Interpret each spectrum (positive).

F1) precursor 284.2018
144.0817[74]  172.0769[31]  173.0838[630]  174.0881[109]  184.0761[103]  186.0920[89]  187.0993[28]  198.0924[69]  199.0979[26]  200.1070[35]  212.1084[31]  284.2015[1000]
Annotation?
[M+H]+ of C19H25NO; best candidate, uncertain: 3-methyl-2-[(E)-non-2-enyl]-1H-quinolin-4-one, CCCCCCC=CCc1[nH]c2ccccc2c(=O)c1C. Likely class: Quinolines and derivatives. RT 16.2 min.
Ranked candidates for C19H25NO [M+H]+: 3-methyl-2-[(E)-non-2-enyl]-1H-quinolin-4-one, CCCCCCC=CCc1[nH]c2ccccc2c(=O)c1C: 0.62; 2-methyl-3-[(Z)-non-2-enyl]-1H-quinolin-4-one, CCCCCCC=CCc1c(C)[nH]c2ccccc2c1=O: 0.06; none of these: 0.32
Fragment ions: 284.2015: C19H26NO+ (precursor); 200.1070: C13H14NO+ loss of C6H12; 198.0924: C13H12NO+ loss of C6H14; 186.0920: C12H12NO+ loss of C7H14; 184.0761: C12H10NO+; 173.0838: C11H11NO+•; 144.0817: C10H10N+

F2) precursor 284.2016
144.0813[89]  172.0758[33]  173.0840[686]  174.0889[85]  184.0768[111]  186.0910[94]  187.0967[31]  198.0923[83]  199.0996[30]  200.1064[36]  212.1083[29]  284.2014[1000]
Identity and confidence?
[M+H]+ of C19H25NO; best candidate, uncertain: 3-methyl-2-[(E)-non-2-enyl]-1H-quinolin-4-one, CCCCCCC=CCc1[nH]c2ccccc2c(=O)c1C. Likely class: Quinolines and derivatives. RT 16.2 min.
Ranked candidates for C19H25NO [M+H]+: 3-methyl-2-[(E)-non-2-enyl]-1H-quinolin-4-one, CCCCCCC=CCc1[nH]c2ccccc2c(=O)c1C: 0.62; 2-methyl-3-[(Z)-non-2-enyl]-1H-quinolin-4-one, CCCCCCC=CCc1c(C)[nH]c2ccccc2c1=O: 0.06; none of these: 0.32
Fragment ions: 284.2014: C19H26NO+ (precursor); 200.1064: C13H14NO+ loss of C6H12; 198.0923: C13H12NO+ loss of C6H14; 186.0910: C12H12NO+ loss of C7H14; 184.0768: C12H10NO+; 173.0840: C11H11NO+•; 172.0758: C11H10NO+; 144.0813: C10H10N+

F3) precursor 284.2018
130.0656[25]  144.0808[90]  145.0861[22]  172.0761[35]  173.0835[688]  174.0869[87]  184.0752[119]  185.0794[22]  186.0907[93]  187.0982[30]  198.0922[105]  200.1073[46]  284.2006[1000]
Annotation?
[M+H]+ of C19H25NO; best candidate, uncertain: 3-methyl-2-[(E)-non-2-enyl]-1H-quinolin-4-one, CCCCCCC=CCc1[nH]c2ccccc2c(=O)c1C. Likely class: Quinolines and derivatives. RT 16.4 min.
Ranked candidates for C19H25NO [M+H]+: 3-methyl-2-[(E)-non-2-enyl]-1H-quinolin-4-one, CCCCCCC=CCc1[nH]c2ccccc2c(=O)c1C: 0.62; 2-methyl-3-[(Z)-non-2-enyl]-1H-quinolin-4-one, CCCCCCC=CCc1c(C)[nH]c2ccccc2c1=O: 0.06; none of these: 0.32
Fragment ions: 284.2006: C19H26NO+ (precursor); 200.1073: C13H14NO+ loss of C6H12; 198.0922: C13H12NO+ loss of C6H14; 186.0907: C12H12NO+ loss of C7H14; 184.0752: C12H10NO+; 173.0835: C11H11NO+•; 172.0761: C11H10NO+; 144.0808: C10H10N+

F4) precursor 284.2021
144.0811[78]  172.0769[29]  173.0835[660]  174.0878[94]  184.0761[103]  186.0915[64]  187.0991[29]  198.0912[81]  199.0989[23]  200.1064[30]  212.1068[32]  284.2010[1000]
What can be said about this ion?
[M+H]+ of C19H25NO; best candidate, uncertain: 3-methyl-2-[(E)-non-2-enyl]-1H-quinolin-4-one, CCCCCCC=CCc1[nH]c2ccccc2c(=O)c1C. Likely class: Quinolines and derivatives. RT 16.4 min.
Ranked candidates for C19H25NO [M+H]+: 3-methyl-2-[(E)-non-2-enyl]-1H-quinolin-4-one, CCCCCCC=CCc1[nH]c2ccccc2c(=O)c1C: 0.62; 2-methyl-3-[(Z)-non-2-enyl]-1H-quinolin-4-one, CCCCCCC=CCc1c(C)[nH]c2ccccc2c1=O: 0.06; none of these: 0.32
Fragment ions: 284.2010: C19H26NO+ (precursor); 212.1068: C14H14NO+ loss of C5H12; 200.1064: C13H14NO+ loss of C6H12; 198.0912: C13H12NO+ loss of C6H14; 186.0915: C12H12NO+ loss of C7H14; 184.0761: C12H10NO+; 173.0835: C11H11NO+•; 144.0811: C10H10N+

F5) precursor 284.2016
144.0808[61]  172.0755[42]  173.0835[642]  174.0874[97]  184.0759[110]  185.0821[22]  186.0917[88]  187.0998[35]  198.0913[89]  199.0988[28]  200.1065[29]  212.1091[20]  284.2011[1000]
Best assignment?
[M+H]+ of C19H25NO; best candidate, uncertain: 3-methyl-2-[(E)-non-2-enyl]-1H-quinolin-4-one, CCCCCCC=CCc1[nH]c2ccccc2c(=O)c1C. Likely class: Quinolines and derivatives. RT 16.4 min.
Ranked candidates for C19H25NO [M+H]+: 3-methyl-2-[(E)-non-2-enyl]-1H-quinolin-4-one, CCCCCCC=CCc1[nH]c2ccccc2c(=O)c1C: 0.62; 2-methyl-3-[(Z)-non-2-enyl]-1H-quinolin-4-one, CCCCCCC=CCc1c(C)[nH]c2ccccc2c1=O: 0.06; none of these: 0.32
Fragment ions: 284.2011: C19H26NO+ (precursor); 200.1065: C13H14NO+ loss of C6H12; 198.0913: C13H12NO+ loss of C6H14; 186.0917: C12H12NO+ loss of C7H14; 184.0759: C12H10NO+; 173.0835: C11H11NO+•; 172.0755: C11H10NO+; 144.0808: C10H10N+

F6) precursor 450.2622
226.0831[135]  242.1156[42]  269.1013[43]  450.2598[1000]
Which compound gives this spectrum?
Tentative composition C26H37NNaO4+. RT 16.5 min.
Ranked candidates for C26H37NO4 [M+Na]+: CCOc1cc2c(cc1OCC)C(Cc1ccc(OC(C)C)c(OC(C)C)c1)NCC2: 0.35; none of these: 0.65
Fragment ions: 450.2598: C26H37NNaO4+ (precursor); 242.1156: C13H17NNaO2+; 226.0831: C12H13NNaO2+

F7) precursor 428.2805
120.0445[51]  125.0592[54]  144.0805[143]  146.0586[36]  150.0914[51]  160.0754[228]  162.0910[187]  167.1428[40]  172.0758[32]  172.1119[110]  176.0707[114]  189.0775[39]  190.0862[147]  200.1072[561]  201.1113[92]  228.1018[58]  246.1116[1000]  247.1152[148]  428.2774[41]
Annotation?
Low-mass fragments fit 172.1119 C12H14N+, 162.0910 C10H12NO+, 160.0754 C10H10NO+, 150.0914 C9H12NO+, 144.0805 C10H10N+. No confident formula. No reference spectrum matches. RT 16.5 min.

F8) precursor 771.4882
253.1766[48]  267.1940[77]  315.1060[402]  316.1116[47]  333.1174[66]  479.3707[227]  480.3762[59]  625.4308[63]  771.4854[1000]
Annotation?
C39H72NaO13+; most likely C39H72O13 as [M+Na]+. No structure assigned. RT 16.6 min.
Ranked candidates for C39H72O13 [M+Na]+: CCCCCCCCCCCC(CC(=O)OC(CCCCCCCCCC)CC(=O)O)OC1OC(C)C(O)C(O)C1OC1OC(C)C(O)C(O)C1O (in silico): 0.13; CCCCCCCCCCCC(CC(=O)O)OC(=O)CC(CCCCCCCCCC)OC1OC(C)C(O)C(O)C1OC1OC(C)C(O)C(O)C1O (in silico): 0.04; none of these: 0.83
Fragment ions: 771.4854: C39H72NaO13+ (precursor); 479.3707: C27H52NaO5+; 333.1174: C14H21O9+; 315.1060: C12H20NaO8+; 267.1940: C14H28NaO3+

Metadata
Source: Burkholderia
Mass spectrometer: impact
This injection: strain: Burkholderia multivorans CF-1; time: 48 h; extract: ethyl acetate; medium: LB
Project: Burkholderia trimethoprim LB
